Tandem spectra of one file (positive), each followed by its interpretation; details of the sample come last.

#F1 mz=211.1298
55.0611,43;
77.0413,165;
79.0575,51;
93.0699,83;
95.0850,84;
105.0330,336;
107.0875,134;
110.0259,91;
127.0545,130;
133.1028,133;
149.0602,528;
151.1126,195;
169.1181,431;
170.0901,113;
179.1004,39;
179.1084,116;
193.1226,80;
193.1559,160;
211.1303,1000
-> Mass differences fit C2H2O to 169.1181. Observed at 0.5 min.

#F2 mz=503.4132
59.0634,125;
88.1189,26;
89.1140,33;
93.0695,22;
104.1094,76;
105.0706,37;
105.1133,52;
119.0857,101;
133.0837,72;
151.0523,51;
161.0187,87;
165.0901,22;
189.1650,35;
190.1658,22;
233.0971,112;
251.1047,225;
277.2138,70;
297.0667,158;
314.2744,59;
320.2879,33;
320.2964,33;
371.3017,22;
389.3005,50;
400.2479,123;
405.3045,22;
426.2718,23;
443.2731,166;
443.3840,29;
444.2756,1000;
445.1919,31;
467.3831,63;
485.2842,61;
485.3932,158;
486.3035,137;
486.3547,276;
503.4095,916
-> Small ions: 119.0857 C9H11+, 105.1133 C3H13N4+. Observed at 1.6 min.

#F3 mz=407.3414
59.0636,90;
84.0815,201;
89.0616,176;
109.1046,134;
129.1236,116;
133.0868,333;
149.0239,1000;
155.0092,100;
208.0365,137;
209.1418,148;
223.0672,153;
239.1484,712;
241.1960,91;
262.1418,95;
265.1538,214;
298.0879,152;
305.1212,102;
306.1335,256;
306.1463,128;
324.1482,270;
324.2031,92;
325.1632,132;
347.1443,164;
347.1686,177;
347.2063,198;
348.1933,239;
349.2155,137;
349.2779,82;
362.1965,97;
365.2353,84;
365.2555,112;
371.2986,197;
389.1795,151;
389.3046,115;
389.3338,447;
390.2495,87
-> Small ions: 133.0868 C6H13O3+, 84.0815 C5H10N+. Observed at 1.7 min.

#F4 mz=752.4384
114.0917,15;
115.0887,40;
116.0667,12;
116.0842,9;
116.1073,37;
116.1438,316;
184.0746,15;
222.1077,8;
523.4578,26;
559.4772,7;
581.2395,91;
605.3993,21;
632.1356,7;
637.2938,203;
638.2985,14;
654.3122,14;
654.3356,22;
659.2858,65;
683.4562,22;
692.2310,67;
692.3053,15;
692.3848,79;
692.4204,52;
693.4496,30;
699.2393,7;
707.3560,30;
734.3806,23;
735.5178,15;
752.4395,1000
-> Mass differences fit C2H4O2 to 692.4204. Small ions: 116.1438 C7H18N+, 116.1073 C6H14NO+. Observed at 2.7 min.

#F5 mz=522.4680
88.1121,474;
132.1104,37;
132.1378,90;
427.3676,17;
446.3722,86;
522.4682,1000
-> Small ions: 132.1378 C7H18NO+, 88.1121 C5H14N+. Tentative formulas, best first: C36H60NO+, score 0.45. Observed at 5.5 min.

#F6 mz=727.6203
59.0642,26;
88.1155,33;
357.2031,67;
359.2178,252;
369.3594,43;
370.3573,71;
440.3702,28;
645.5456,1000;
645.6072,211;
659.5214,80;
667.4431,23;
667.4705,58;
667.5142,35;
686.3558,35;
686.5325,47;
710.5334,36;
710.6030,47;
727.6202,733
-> Tentative formulas, best first: C42H83N2O7+, score 0.19. Observed at 8.4 min.

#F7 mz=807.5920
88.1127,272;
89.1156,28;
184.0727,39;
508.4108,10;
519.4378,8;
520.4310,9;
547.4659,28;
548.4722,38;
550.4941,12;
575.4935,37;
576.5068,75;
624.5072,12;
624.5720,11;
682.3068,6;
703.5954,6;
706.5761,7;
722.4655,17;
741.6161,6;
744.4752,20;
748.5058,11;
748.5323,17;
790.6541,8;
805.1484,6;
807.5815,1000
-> Ion formula C49H84KO6+; adduct and structure open. Another ion of the same compound would help confirm this. Observed at 9.1 min.

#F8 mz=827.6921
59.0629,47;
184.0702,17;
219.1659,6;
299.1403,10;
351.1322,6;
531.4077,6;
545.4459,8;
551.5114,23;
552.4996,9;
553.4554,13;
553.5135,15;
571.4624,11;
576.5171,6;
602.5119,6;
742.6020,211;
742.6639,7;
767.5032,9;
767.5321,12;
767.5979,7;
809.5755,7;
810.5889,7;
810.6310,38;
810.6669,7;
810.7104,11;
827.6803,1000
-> Best ion formula, uncertain: C51H91N2O6+. Another ion of the same compound would help confirm this. Observed at 9.1 min.

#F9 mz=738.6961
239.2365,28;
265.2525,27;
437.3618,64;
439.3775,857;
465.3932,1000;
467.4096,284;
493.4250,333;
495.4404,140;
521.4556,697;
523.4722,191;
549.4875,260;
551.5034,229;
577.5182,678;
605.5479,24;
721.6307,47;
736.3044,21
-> Tentative formulas, best first: C46H92NO5+, score 0.62. The first would be C46H88O5 as [M+NH4]+. Assuming C46H92NO5+: assigned ions: 551.5034 C35H67O4+, 523.4722 C33H63O4+, 495.4404 C31H59O4+, 467.4096 C29H55O4+, 439.3775 C27H51O4+. Observed at 9.5 min.

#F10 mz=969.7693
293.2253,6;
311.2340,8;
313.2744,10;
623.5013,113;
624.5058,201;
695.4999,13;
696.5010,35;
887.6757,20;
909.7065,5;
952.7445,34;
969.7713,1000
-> Best ion formula, uncertain: C63H102NO6+. The selected precursor is its M+1 isotope peak. Observed at 9.9 min.

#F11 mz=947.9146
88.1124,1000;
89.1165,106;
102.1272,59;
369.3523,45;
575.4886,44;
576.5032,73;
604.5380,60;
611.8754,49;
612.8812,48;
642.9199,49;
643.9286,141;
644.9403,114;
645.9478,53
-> Small ions: 102.1272 C6H16N+, 88.1124 C5H14N+. Observed at 10.6 min.

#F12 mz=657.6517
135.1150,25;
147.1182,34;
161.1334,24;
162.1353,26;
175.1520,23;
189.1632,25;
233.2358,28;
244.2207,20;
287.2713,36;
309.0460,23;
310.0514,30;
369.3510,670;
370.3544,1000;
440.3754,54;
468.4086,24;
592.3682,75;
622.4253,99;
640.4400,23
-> Tentative formulas, best first: C40H85N2O4+, score 0.11. Observed at 11.1 min.

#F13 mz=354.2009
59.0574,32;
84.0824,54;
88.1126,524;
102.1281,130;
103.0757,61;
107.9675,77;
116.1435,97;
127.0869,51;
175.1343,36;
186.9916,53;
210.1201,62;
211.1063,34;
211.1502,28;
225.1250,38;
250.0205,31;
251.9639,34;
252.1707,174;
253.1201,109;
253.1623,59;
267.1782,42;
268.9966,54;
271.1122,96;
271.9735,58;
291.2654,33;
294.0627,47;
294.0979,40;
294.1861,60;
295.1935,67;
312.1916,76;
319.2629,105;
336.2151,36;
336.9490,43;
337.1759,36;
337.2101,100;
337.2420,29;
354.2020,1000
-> Mass differences fit C2H2O to 312.1916. Small ions: 127.0869 C6H11N2O+, 116.1435 C7H18N+, 103.0757 C5H11O2+, 102.1281 C6H16N+, 88.1126 C5H14N+. Tentative formulas, best first: C17H28N3O5+, score 0.25. Observed at 12.3 min.

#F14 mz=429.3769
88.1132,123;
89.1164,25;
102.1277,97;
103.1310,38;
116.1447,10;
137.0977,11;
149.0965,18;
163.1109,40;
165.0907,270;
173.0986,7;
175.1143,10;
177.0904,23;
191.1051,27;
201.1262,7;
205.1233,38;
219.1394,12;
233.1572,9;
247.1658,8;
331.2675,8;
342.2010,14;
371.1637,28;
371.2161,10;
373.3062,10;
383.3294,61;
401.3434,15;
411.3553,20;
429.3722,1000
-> Small ions: 149.0965 C10H13O+, 102.1277 C6H16N+. Observed at 12.4 min.

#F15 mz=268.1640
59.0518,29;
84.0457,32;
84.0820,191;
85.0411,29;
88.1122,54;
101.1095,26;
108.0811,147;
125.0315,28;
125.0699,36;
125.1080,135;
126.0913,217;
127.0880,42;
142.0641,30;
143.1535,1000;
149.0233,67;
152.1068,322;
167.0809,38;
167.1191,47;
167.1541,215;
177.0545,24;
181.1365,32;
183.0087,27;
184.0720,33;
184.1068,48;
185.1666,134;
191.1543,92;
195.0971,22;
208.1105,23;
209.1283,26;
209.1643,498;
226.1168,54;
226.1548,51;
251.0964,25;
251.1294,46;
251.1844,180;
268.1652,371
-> Small ions: 167.1541 C10H19N2+, 143.1535 C8H19N2+, 125.1080 C7H13N2+, 108.0811 C7H10N+, 88.1122 C5H14N+. Observed at 13.4 min.

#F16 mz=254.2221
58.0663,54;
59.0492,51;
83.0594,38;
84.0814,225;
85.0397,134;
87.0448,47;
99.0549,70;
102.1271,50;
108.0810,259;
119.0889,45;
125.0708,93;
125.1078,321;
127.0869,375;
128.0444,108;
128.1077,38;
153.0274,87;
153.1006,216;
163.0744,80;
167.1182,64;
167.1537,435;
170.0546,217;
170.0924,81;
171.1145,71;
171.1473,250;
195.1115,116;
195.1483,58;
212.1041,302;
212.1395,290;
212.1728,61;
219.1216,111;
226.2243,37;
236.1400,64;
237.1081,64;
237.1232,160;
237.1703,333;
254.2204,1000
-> Mass differences fit C3H9N to 195.1483. Small ions: 167.1537 C10H19N2+, 167.1182 C9H15N2O+, 128.1077 C7H14NO+, 127.0869 C6H11N2O+, 125.1078 C7H13N2+, 108.0810 C7H10N+, 102.1271 C6H16N+, 99.0549 C4H7N2O+, 85.0397 C3H5N2O+, 84.0814 C5H10N+, 59.0492 C3H7O+. Observed at 19.5 min.

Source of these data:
Organism: Homo sapiens
This injection: clinical group: scleroderma, low risk of PAH; treatment: rest; material: plasma; method: reversed-phase LC-MS, positive mode, QTOF
Study: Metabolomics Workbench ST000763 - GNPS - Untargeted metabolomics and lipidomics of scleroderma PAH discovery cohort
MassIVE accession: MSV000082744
